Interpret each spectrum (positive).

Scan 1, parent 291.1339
strong (>30%): 291.1333 [precursor]
medium (5-30%): 72.0816 [C4H10N+] 78.0368 84.0813 [C5H10N+] 87.8724 105.0696 [C8H9+] 120.0811 [C8H10N+] 126.0914 [C7H12NO+] 166.0859 [C9H12NO2+] 199.2343 225.2793 245.1260 263.1395 [C14H19N2O3+] 273.1464
Assignment: Tentative composition C15H19N2O4+. Retention time: 196 s.

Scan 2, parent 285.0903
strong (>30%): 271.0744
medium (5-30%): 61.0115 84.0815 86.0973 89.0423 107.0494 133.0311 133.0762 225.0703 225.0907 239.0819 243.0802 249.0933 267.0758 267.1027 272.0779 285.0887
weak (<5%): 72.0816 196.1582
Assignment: Mass differences fit C2H2O to 243.0802, C2H4O2 to 225.0703. Formula candidates: C12H17N2O4S+ (score 0.91, explains 56%). The first would be C12H16N2O4S as [M+H]+. Assuming C12H17N2O4S+: fragment formulas: 271.0744 C11H15N2O4S+, 243.0802 C10H15N2O3S+, 225.0703 C10H13N2O2S+, 133.0762 C8H9N2+, 133.0311 C5H9O2S+, 107.0494 C7H7O+, 89.0423 C4H9S+, 86.0973 C5H12N+, 84.0815 C5H10N+, 72.0816 C4H10N+, 61.0115 C2H5S+. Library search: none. Retention time: 190 s.

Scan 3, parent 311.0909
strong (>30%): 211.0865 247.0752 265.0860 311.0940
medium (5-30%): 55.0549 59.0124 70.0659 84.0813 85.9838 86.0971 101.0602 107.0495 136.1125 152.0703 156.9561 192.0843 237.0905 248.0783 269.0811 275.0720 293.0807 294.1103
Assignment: Mass differences fit H2O to 293.0807, C2H2O to 269.0811, CH2O2 to 265.0860, CH2O2 + H2O to 247.0752. Low-mass fragments fit 136.1125 C9H14N+, 107.0495 C7H7O+, 101.0602 C5H9O2+, 86.0971 C5H12N+, 84.0813 C5H10N+, 70.0659 C4H8N+, 59.0124 C2H3O2+, 55.0549 C4H7+. No formula scored well. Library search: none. Retention time: 189 s.

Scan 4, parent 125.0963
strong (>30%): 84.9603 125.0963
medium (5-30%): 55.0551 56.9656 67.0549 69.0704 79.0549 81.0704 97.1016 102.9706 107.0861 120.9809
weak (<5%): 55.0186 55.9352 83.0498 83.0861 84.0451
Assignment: Ion C8H13O+, likely [M+H]+ of C8H12O; structure open. Some main peaks are unassigned, so the spectrum may be mixed. Retention time: 194 s.

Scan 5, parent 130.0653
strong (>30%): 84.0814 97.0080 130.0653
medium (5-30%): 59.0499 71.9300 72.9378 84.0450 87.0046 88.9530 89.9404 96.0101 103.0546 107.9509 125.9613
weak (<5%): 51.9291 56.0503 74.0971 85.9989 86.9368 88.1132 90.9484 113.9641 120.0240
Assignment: Tentative composition C9H8N+. Some main peaks are unassigned, so the spectrum may be mixed. Retention time: 208 s.

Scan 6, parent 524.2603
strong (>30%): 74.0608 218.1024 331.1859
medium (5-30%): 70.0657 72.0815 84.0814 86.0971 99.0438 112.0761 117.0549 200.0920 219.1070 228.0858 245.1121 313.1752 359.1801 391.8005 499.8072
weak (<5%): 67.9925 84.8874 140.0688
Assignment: Low-mass fragments fit 117.0549 C5H9O3+, 112.0761 C6H10NO+, 86.0971 C5H12N+, 84.0814 C5H10N+, 72.0815 C4H10N+, 70.0657 C4H8N+. No formula scored well. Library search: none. Retention time: 197 s.

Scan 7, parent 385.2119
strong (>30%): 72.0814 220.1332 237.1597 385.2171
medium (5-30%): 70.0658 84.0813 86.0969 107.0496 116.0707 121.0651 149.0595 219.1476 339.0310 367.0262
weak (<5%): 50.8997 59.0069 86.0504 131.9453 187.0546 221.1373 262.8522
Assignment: Formula candidates: C22H29N2O4+ (score 0.79, explains 74%). The first would be C22H28N2O4 as [M+H]+. Assuming C22H29N2O4+: fragment formulas: 237.1597 C13H21N2O2+, 220.1332 C13H18NO2+, 149.0595 C9H9O2+, 121.0651 C8H9O+, 116.0707 C5H10NO2+, 107.0496 C7H7O+, 86.0969 C5H12N+, 84.0813 C5H10N+, 72.0814 C4H10N+, 70.0658 C4H8N+. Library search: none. Retention time: 204 s.

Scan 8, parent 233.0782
strong (>30%): 233.0783 [precursor]
medium (5-30%): 81.0706 [C6H9+] 107.0860 [C8H11+] 145.1012 159.1169 187.1482
weak (<5%): 67.0549 [C5H7+] 69.0706 [C5H9+] 74.0609 79.0548 [C6H7+] 79.0590 86.0969 91.0548 93.0703 [C7H9+] 95.0859 [C7H11+] 97.0652 [C6H9O+] 105.0701 [C8H9+] 109.1012 [C8H13+] 121.1014 125.0603 [C7H9O2+] 131.0856 [C10H11+] 135.0809 177.0900 188.1507 212.0850 215.1437
Assignment: Ion C11H14NaO4+, likely [M+Na]+ of C11H14O4; structure open. Retention time: 204 s.
Structure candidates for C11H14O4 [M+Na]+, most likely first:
13% COc1ccc(CCC(=O)O)cc1OC
87% none of these

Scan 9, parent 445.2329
strong (>30%): 72.0815 [C4H10N+] 137.0598 [C8H9O2+] 250.1437 [C14H20NO3+] 267.1702 [C14H23N2O3+]
medium (5-30%): 179.0702 [C10H11O3+] 251.1471 445.2332 [precursor]
weak (<5%): 89.1078 249.1598 [C14H21N2O2+] 268.1734
Assignment: Tentatively JBIR-94, COc1cc(CCC(=O)NCCCCNC(=O)CCc2ccc(O)c(OC)c2)ccc1O (C24H32N2O6, [M+H]+). Likely class: Phenols. Retention time: 203 s.
Structure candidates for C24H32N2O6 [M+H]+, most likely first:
70% JBIR-94, COc1cc(CCC(=O)NCCCCNC(=O)CCc2ccc(O)c(OC)c2)ccc1O
30% none of these

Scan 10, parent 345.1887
strong (>30%): 273.1671 [C12H26NaO5+] 345.1883 [precursor]
medium (5-30%): 242.1206 309.0868 327.0968
weak (<5%): 67.9496 70.0658 84.0813 86.0970 109.0228 164.9199 182.0996 184.0424 186.0378 274.1686 277.9135 299.1049 327.1309
Assignment: Ion C15H30NaO7+, likely [M+Na]+ of C15H30O7; structure open. This scan alone may not settle the call. Retention time: 208 s.
Structure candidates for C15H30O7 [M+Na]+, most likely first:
36% CCCCOCCOCCOCCOCCOCCC(=O)O
4% CC(O)COC(C)COC(C)COC(C)COCCC(=O)O
60% none of these

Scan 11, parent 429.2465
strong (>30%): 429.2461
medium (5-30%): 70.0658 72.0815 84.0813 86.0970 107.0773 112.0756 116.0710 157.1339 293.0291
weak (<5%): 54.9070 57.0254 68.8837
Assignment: Low-mass fragments fit 157.1339 C8H17N2O+, 116.0710 C5H10NO2+, 112.0756 C6H10NO+, 86.0970 C5H12N+, 84.0813 C5H10N+, 72.0815 C4H10N+, 70.0658 C4H8N+. No formula scored well. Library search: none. Retention time: 198 s.

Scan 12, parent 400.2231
strong (>30%): 212.1072 [C14H14NO+] 255.1492 [C16H19N2O+]
medium (5-30%): 70.0659 [C4H8N+] 72.0816 [C4H10N+] 84.0816 [C5H10N+] 86.0971 [C5H12N+] 108.0812 [C7H10N+] 136.0756 [C8H10NO+] 240.1007 256.1518 283.1442 [C17H19N2O2+] 357.1804 [C20H25N2O4+] 381.3101 382.2139 [C22H28N3O3+]
weak (<5%): 116.0703 [C5H10NO2+] 132.8307 213.1087 227.1517
Assignment: Tentative composition C22H30N3O4+. This ion alone may not settle the call. Retention time: 211 s.

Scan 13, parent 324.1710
strong (>30%): 324.1708 [precursor]
medium (5-30%): 84.0813 [C5H10N+] 137.1075 [C8H13N2+] 146.0599 [C9H8NO+] 195.1126 [C10H15N2O2+] 202.0838 314.6874
weak (<5%): 70.0658 [C4H8N+] 86.0968 [C5H12N+] 107.0490 [C7H7O+] 110.0713 [C5H8N3+] 116.0707 [C5H10NO2+] 134.0967 [C9H12N+] 149.1076 [C9H13N2+] 193.0986 217.1722 218.9254 264.0903 [C16H12N2O2+•] 278.1649 [C18H20N3+] 292.1783
Assignment: Ion C19H22N3O2+, likely [M+H]+ of C19H21N3O2; structure open. This scan alone may not settle the call. Retention time: 190 s.

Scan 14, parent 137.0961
strong (>30%): 55.9353 67.0550 [C5H7+] 81.0704 [C6H9+] 91.0546 [C7H7+] 109.1013 [C8H13+] 122.0367 128.9507 137.0962 [precursor]
medium (5-30%): 79.0550 [C6H7+] 88.9690 93.0705 [C7H9+] 94.0415 [C6H6O+•] 95.0497 [C6H7O+] 95.0861 [C7H11+] 109.0652 [C7H9O+] 114.9713 119.0859 [C9H11+]
Assignment: The ion is C9H13O+. Retention time: 208 s.

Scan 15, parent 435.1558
strong (>30%): 435.1560 [precursor]
medium (5-30%): 70.0658 [C4H8N+] 84.0814 [C5H10N+] 86.0972 [C5H12N+] 107.0496 [C7H7O+] 116.0707 [C5H10NO2+] 120.0810 [C8H10N+] 305.0930 [C13H18N2NaO3S+]
weak (<5%): 71.9496 77.9035 91.0987 146.0814 [C6H12NO3+] 210.1567 237.2940 259.1650 [C12H23N2O4+] 301.3734 314.7835 400.7182 417.1433
Assignment: Ion C19H28N2NaO6S+, likely [M+Na]+ of C19H28N2O6S; structure open. This scan alone may not settle the call. Retention time: 195 s.
Structure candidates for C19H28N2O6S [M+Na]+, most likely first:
13% CC(C)(CO)C(O)C(=O)NCCC(=O)NCCSC(=O)C(O)c1ccccc1 (in silico)
4% CC(C)(CO)C(O)C(=O)NCCC(=O)NCCSC(=O)Cc1ccc(O)cc1 (in silico)
83% none of these

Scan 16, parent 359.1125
strong (>30%): 299.0913 [C17H15O5+] 341.1017 [C19H17O6+]
medium (5-30%): 84.0815 257.0798 271.0965 [C16H15O4+] 281.0807 [C17H13O4+] 300.0948 342.1047 359.1097 [precursor]
weak (<5%): 70.0659 74.9565 81.0158 81.0343 86.0970 116.0710 120.0808 136.0603 146.0942 170.0602 216.0595 253.0856 267.0659 [C16H11O4+]
Assignment: Ion C19H19O7+, likely [M+H]+ of C19H18O7; structure open. Retention time: 199 s.
Structure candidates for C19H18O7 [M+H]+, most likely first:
37% Spectomycin A2, COC(=CC(=O)O)C1c2cc3cccc(O)c3c(O)c2C(=O)CC1(C)O
63% none of these

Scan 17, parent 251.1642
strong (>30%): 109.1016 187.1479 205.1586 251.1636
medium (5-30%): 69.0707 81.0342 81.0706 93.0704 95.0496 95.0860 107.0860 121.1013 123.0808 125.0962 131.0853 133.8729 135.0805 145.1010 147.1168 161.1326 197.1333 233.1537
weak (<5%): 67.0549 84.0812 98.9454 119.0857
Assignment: Mass differences fit H2O to 233.1537, CH2O2 to 205.1586, 3 H2O to 197.1333, CH2O2 + H2O to 187.1479. Low-mass fragments fit 161.1326 C12H17+, 147.1168 C11H15+, 145.1010 C11H13+, 135.0805 C9H11O+, 131.0853 C10H11+, 125.0962 C8H13O+, 123.0808 C8H11O+, 121.1013 C9H13+, 119.0857 C9H11+, 109.1016 C8H13+, 107.0860 C8H11+, 95.0860 C7H11+, 95.0496 C6H7O+, 93.0704 C7H9+, 84.0812 C5H10N+, 81.0706 C6H9+, 81.0342 C5H5O+, 67.0549 C5H7+. No formula scored well. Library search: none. Retention time: 209 s.

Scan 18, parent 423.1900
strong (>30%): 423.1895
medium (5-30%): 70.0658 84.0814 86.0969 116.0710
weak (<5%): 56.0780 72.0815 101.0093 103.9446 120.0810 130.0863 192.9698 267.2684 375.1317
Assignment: Low-mass fragments fit 130.0863 C6H12NO2+, 120.0810 C8H10N+, 116.0710 C5H10NO2+, 86.0969 C5H12N+, 84.0814 C5H10N+, 72.0815 C4H10N+, 70.0658 C4H8N+. No formula scored well. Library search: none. Retention time: 188 s.

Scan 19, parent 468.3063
strong (>30%): 110.0716 [C5H8N3+] 156.0769 [C6H10N3O2+]
medium (5-30%): 84.0815 [C5H10N+] 86.0969 [C5H12N+] 468.3122 [precursor]
weak (<5%): 63.9160 70.0658 [C4H8N+] 430.5090 462.8694
Assignment: Ion C24H42N3O6+, likely [M+H]+ of C24H41N3O6; structure open. Likely class: Carboxylic acids and derivatives. This scan alone may not settle the call. Retention time: 209 s.

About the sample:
Species: Rattus norvegicus
Instrument: Q Exactive
Study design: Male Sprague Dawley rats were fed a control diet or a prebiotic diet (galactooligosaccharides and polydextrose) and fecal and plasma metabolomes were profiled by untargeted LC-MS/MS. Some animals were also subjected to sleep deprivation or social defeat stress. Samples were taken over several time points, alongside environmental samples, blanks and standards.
Strain: Sprague Dawley
Treatment: control diet
Material: feces
Method: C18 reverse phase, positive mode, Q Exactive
Extract: methanol-water methanol-water (1:1)
Time: time point 1
Latitude and longitude as deposited: 42.06 N, 87.67 W
Study: ONR Primary - Stool and Plasma
Keywords: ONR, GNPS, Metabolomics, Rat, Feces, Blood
